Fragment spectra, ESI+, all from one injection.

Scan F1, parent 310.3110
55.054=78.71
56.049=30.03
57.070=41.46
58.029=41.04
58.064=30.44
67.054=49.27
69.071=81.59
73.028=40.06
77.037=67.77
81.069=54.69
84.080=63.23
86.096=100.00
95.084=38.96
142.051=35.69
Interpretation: Best ion formula, uncertain: C20H40NO+. RT = 8.3 min.
Peak assignments: 55.054 C4H7+; 56.049 C3H6N+; 57.070 C4H9+; 58.029 C2H4NO+; 67.054 C5H7+; 69.071 C5H9+; 81.069 C6H9+; 84.080 C5H10N+; 86.096 C5H12N+

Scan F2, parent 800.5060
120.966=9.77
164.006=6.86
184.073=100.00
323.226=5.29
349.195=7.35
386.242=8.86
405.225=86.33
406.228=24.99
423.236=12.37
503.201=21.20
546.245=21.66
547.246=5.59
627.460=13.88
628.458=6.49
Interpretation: Best ion formula, uncertain: C42H75NO11P+. RT = 7.6 min.
Peak assignments: 349.195 C27H25+; 423.236 C23H35O7+; 546.245 C25H41NO10P+

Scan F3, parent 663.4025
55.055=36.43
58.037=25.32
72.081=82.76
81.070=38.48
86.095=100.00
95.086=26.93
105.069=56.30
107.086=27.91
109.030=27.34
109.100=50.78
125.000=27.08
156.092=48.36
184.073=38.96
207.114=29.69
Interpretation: Low-mass fragments fit 109.100 C8H13+, 107.086 C8H11+, 105.069 C8H9+, 95.086 C7H11+, 81.070 C6H9+, 72.081 C4H10N+, 55.055 C4H7+. No formula scored well. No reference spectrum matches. RT = 8.3 min

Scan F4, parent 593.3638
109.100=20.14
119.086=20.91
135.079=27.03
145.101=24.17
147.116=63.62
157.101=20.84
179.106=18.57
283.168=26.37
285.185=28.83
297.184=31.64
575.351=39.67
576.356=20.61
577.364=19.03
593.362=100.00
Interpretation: Mass differences fit H2O to 575.351. Formula candidates: C40H49O4+, score 0.86. If C40H49O4+: assigned ions: 575.351 C40H47O3+, 297.184 C20H25O2+, 285.185 C19H25O2+, 283.168 C19H23O2+, 179.106 C11H15O2+, 157.101 C12H13+, 147.116 C11H15+, 145.101 C11H13+, 119.086 C9H11+, 109.100 C8H13+. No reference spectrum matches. RT = 8.6 min

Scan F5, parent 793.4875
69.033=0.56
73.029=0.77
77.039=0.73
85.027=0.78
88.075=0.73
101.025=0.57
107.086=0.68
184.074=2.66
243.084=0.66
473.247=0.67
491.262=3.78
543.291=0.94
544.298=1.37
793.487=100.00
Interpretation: Low-mass fragments fit 107.086 C8H11+, 77.039 C6H5+, 73.029 C3H5O2+. No formula scored well. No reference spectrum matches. RT = 8.8 min

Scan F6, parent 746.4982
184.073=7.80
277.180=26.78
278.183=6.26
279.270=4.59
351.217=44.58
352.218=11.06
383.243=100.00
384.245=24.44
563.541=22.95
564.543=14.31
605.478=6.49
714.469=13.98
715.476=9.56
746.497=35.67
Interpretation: Best ion formula, uncertain: C39H73NO10P+. RT = 8.1 min.
Peak assignments: 277.180 C17H25O3+; 351.217 C20H31O5+; 383.243 C21H35O6+; 563.541 C37H71O3+; 605.478 C37H65O6+; 714.469 C38H69NO9P+ (CH4O lost); 746.497 C39H73NO10P+ precursor

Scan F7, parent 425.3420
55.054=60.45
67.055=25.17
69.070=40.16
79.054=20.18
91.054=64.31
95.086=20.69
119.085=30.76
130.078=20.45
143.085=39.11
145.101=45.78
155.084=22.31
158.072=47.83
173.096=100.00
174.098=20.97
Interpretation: Best ion formula, uncertain: C29H45O2+. RT = 7.4 min.
Peak assignments: 55.054 C4H7+; 67.055 C5H7+; 69.070 C5H9+; 79.054 C6H7+; 91.054 C7H7+; 95.086 C7H11+; 119.085 C9H11+; 130.078 C10H10+•; 143.085 C11H11+; 145.101 C11H13+; 158.072 C11H10O+•; 173.096 C12H13O+

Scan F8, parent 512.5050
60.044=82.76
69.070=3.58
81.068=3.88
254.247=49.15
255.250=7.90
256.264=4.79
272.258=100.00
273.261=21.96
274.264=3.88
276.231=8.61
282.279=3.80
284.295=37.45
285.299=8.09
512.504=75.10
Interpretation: Best ion formula, uncertain: C32H66NO3+. RT = 8.0 min.
Peak assignments: 60.044 C2H6NO+; 254.247 C16H32NO+; 256.264 C16H34NO+; 272.258 C16H34NO2+; 284.295 C18H38NO+; 512.504 C32H66NO3+ precursor

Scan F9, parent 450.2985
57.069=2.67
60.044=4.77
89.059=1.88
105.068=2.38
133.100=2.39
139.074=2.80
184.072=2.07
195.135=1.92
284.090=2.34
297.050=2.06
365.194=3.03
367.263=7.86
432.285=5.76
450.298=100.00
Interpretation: Low-mass fragments fit 89.059 C4H9O2+, 60.044 C2H6NO+, 57.069 C4H9+. No formula scored well. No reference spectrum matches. RT = 7.8 min

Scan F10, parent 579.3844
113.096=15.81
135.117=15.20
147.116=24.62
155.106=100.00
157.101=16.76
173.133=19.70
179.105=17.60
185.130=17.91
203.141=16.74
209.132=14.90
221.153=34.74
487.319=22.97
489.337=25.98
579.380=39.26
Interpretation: Low-mass fragments fit 173.133 C13H17+, 157.101 C12H13+, 147.116 C11H15+, 135.117 C10H15+. No formula scored well. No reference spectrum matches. RT = 7.9 min

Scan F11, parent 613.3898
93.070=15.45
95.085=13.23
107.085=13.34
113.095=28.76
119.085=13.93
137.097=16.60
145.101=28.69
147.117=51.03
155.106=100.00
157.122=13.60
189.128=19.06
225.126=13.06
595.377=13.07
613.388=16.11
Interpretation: Mass differences fit H2O to 595.377. Formula candidates: C40H53O5+, score 0.75. If right, neutral C40H52O5, [M+H]+. If C40H53O5+: main product ions: 595.377 C40H51O4+, 189.128 C13H17O+, 157.122 C9H17O2+, 155.106 C9H15O2+, 147.117 C11H15+, 145.101 C11H13+, 137.097 C9H13O+, 119.085 C9H11+, 113.095 C7H13O+, 107.085 C8H11+, 95.085 C7H11+, 93.070 C7H9+. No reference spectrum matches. RT = 7.9 min

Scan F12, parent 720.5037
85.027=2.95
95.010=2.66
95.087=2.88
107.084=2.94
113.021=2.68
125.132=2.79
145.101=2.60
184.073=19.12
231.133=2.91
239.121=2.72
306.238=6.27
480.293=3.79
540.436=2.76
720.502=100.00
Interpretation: Low-mass fragments fit 145.101 C11H13+, 125.132 C9H17+. No formula scored well. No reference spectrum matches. RT = 8.2 min

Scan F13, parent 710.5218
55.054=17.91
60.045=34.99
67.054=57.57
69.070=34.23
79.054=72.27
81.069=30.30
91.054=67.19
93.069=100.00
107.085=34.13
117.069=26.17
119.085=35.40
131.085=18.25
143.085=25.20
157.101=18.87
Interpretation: Tentatively the lipid HexCer 34:4;O3 (C40H71NO9, [M+H]+). RT = 8.1 min.
Peak assignments: 55.054 C4H7+; 60.045 C2H6NO+; 67.054 C5H7+; 69.070 C5H9+; 79.054 C6H7+; 81.069 C6H9+; 91.054 C7H7+; 93.069 C7H9+; 107.085 C8H11+; 117.069 C9H9+; 119.085 C9H11+; 131.085 C10H11+; 143.085 C11H11+; 157.101 C12H13+

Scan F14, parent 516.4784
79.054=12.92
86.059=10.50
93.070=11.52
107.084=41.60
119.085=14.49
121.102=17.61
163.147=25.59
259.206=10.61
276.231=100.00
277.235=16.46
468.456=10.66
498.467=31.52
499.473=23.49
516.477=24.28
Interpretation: Best ion formula, uncertain: C34H62NO2+. RT = 7.9 min.
Peak assignments: 79.054 C6H7+; 93.070 C7H9+; 119.085 C9H11+; 121.102 C9H13+; 163.147 C12H19+; 259.206 C18H27O+; 276.231 C18H30NO+; 468.456 C33H58N+ (CH4O2 lost); 498.467 C34H60NO+ (H2O lost); 499.473 C34H61NO+•; 516.477 C34H62NO2+ precursor

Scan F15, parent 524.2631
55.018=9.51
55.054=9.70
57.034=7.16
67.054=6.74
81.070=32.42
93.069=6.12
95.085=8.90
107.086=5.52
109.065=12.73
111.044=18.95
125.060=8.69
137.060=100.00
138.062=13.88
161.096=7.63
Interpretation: Formula candidates: C30H38NO7+, score 0.53. If C30H38NO7+: fragments: 161.096 C11H13O+, 137.060 C8H9O2+, 125.060 C7H9O2+, 111.044 C6H7O2+, 109.065 C7H9O+, 107.086 C8H11+, 95.085 C7H11+, 93.069 C7H9+, 81.070 C6H9+, 67.054 C5H7+, 57.034 C3H5O+, 55.054 C4H7+, 55.018 C3H3O+. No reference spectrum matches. RT = 8.0 min

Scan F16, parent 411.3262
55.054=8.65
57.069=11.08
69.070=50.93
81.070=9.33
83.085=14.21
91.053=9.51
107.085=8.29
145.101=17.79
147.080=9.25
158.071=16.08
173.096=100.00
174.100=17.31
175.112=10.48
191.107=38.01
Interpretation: Likely formula C28H42O2 ([M+H]+, ion C28H43O2+). Likely class: Steroids and steroid derivatives. RT = 7.2 min.
Peak assignments: 55.054 C4H7+; 57.069 C4H9+; 69.070 C5H9+; 81.070 C6H9+; 83.085 C6H11+; 91.053 C7H7+; 107.085 C8H11+; 145.101 C11H13+; 147.080 C10H11O+; 173.096 C12H13O+; 175.112 C12H15O+; 191.107 C12H15O2+
Ranked candidates: CC(C)C(C)C=CC(C)C1CCC2C3=C(CCC21C)C1(C)CCC(O)CC1=CC3=O as [M+H]+, p=38%; Ergosterol peroxide, CC(C)C(C)C=CC(C)C1CCC2C1(C)CCC1C23C=CC2(CC(O)CCC12C)OO3 as [M+H-H2O]+, p=5%; none of these, p=57%

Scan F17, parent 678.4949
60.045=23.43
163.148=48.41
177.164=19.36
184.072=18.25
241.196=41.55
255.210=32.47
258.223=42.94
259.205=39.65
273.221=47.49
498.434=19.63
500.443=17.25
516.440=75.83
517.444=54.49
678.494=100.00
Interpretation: Best ion formula, uncertain: C39H68NO8+. RT = 7.5 min.
Peak assignments: 60.045 C2H6NO+; 163.148 C12H19+; 177.164 C13H21+; 241.196 C18H25+; 255.210 C19H27+; 258.223 C18H28N+; 259.205 C18H27O+; 273.221 C19H29O+; 516.440 C33H58NO3+; 517.444 C30H61O6+; 678.494 C39H68NO8+ precursor

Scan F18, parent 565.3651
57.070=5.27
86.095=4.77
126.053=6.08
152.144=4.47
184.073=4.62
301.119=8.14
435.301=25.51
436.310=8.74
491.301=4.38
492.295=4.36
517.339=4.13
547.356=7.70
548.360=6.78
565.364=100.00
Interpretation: Best ion formula, uncertain: C29H54N2NaO5S+. RT = 6.8 min.
Peak assignments: 57.070 C4H9+; 436.310 C22H46NO5S+; 491.301 C26H46NNaO4S+•; 547.356 C29H52N2NaO4S+ (H2O lost); 548.360 C29H53N2NaO4S+•; 565.364 C29H54N2NaO5S+ precursor

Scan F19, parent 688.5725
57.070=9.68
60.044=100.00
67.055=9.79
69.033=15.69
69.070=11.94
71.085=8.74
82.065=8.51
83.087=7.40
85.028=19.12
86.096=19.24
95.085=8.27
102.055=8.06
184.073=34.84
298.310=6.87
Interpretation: Low-mass fragments fit 102.055 C4H8NO2+, 95.085 C7H11+, 86.096 C5H12N+, 85.028 C4H5O2+, 82.065 C5H8N+, 71.085 C5H11+, 69.070 C5H9+, 60.044 C2H6NO+, 57.070 C4H9+. No formula scored well. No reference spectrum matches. RT = 7.4 min

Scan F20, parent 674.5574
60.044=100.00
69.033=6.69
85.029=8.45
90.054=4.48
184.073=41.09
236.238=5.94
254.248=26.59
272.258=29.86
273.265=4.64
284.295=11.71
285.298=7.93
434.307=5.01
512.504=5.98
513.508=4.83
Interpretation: Low-mass fragments fit 85.029 C4H5O2+, 60.044 C2H6NO+. No formula scored well. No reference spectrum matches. RT = 7.1 min

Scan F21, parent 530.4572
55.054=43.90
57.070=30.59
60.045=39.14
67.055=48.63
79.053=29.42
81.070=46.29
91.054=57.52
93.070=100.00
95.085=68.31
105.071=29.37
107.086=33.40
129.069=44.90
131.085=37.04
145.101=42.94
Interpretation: Formula candidates: C34H60NO3+, score 0.78. If right, neutral C34H59NO3, [M+H]+. If C34H60NO3+: assigned ions: 145.101 C11H13+, 131.085 C10H11+, 129.069 C10H9+, 107.086 C8H11+, 95.085 C7H11+, 93.070 C7H9+, 91.054 C7H7+, 81.070 C6H9+, 79.053 C6H7+, 67.055 C5H7+, 60.045 C2H6NO+, 57.070 C4H9+, 55.054 C4H7+. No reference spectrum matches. RT = 7.9 min

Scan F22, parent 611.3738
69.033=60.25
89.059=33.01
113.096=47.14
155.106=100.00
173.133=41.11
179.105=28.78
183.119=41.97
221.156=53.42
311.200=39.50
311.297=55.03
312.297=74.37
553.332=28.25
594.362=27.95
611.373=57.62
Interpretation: Low-mass fragments fit 173.133 C13H17+, 113.096 C7H13O+, 89.059 C4H9O2+. No formula scored well. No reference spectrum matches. RT = 8.4 min

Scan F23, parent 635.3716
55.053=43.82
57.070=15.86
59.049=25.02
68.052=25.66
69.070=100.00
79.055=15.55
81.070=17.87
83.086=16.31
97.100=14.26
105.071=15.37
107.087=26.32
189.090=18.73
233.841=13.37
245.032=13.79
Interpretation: Low-mass fragments fit 83.086 C6H11+, 81.070 C6H9+, 69.070 C5H9+, 59.049 C3H7O+, 57.070 C4H9+. No formula scored well. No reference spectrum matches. RT = 6.9 min

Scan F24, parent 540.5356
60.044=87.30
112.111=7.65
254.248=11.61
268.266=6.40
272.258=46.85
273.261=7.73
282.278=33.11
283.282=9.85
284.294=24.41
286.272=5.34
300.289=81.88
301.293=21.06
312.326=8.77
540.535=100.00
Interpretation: Best ion formula, uncertain: C34H70NO3+. RT = 8.8 min.
Peak assignments: 60.044 C2H6NO+; 254.248 C16H32NO+; 272.258 C16H34NO2+; 282.278 C18H36NO+; 284.294 C18H38NO+; 300.289 C18H38NO2+; 312.326 C20H42NO+; 540.535 C34H70NO3+ precursor

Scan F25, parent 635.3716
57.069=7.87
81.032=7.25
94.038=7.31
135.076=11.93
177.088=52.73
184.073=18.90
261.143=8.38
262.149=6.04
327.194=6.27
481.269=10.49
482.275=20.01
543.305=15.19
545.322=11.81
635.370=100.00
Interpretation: Low-mass fragments fit 57.069 C4H9+. No formula scored well. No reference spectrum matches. RT = 7.8 min

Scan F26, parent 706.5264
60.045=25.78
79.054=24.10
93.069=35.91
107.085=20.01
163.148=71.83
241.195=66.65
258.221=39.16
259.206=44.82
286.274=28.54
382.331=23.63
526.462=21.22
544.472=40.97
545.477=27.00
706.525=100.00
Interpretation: Tentatively the lipid HexCer 35:4;O3 (C41H73NO9, [M+H-H2O]+). RT = 8.6 min.
Peak assignments: 60.045 C2H6NO+; 79.054 C6H7+; 93.069 C7H9+; 107.085 C8H11+; 163.148 C12H19+; 241.195 C18H25+; 258.221 C18H28N+; 259.206 C18H27O+; 286.274 C17H36NO2+; 382.331 C23H44NO3+; 526.462 C35H60NO2+; 544.472 C35H62NO3+; 545.477 C32H65O6+; 706.525 C41H72NO8+ precursor

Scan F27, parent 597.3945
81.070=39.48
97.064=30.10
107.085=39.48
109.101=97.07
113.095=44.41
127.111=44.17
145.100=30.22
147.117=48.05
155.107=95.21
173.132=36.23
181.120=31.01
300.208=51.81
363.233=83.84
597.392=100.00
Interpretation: Best ion formula, uncertain: C40H53O4+. RT = 8.4 min.
Peak assignments: 81.070 C6H9+; 97.064 C6H9O+; 107.085 C8H11+; 109.101 C8H13+; 127.111 C8H15O+; 145.100 C11H13+; 147.117 C11H15+; 155.107 C9H15O2+; 173.132 C13H17+; 300.208 C20H28O2+•; 363.233 C25H31O2+; 597.392 C40H53O4+ precursor

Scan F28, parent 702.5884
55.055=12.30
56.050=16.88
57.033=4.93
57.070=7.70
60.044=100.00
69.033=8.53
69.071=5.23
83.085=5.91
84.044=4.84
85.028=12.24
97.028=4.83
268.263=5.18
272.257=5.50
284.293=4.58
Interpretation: Formula candidates: C40H80NO8+, score 0.89. If right, neutral C40H79NO8, [M+H]+. If C40H80NO8+: peaks explained: 284.293 C18H38NO+, 268.263 C17H34NO+, 97.028 C5H5O2+, 85.028 C4H5O2+, 84.044 C4H6NO+, 83.085 C6H11+, 69.071 C5H9+, 69.033 C4H5O+, 60.044 C2H6NO+, 57.070 C4H9+, 57.033 C3H5O+, 56.050 C3H6N+, 55.055 C4H7+. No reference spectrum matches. RT = 7.9 min

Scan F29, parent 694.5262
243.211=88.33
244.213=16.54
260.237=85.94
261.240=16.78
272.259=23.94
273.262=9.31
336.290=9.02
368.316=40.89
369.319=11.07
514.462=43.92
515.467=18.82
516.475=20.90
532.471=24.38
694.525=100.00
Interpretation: Tentatively the lipid HexCer 34:3;O3 (C40H73NO9, [M+H-H2O]+). RT = 8.7 min.
Peak assignments: 243.211 C18H27+; 260.237 C18H30N+; 272.259 C16H34NO2+; 336.290 C21H38NO2+; 368.316 C22H42NO3+; 514.462 C34H60NO2+; 532.471 C34H62NO3+; 694.525 C40H72NO8+ precursor

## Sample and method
Sample origin: Tunicata
Instrument: 6545 Q-TOF LC/MS
Preparation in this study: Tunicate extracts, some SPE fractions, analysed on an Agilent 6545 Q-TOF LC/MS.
Material: tunicate
Method: Agilent 6545 Q-TOF LC/MS
Study: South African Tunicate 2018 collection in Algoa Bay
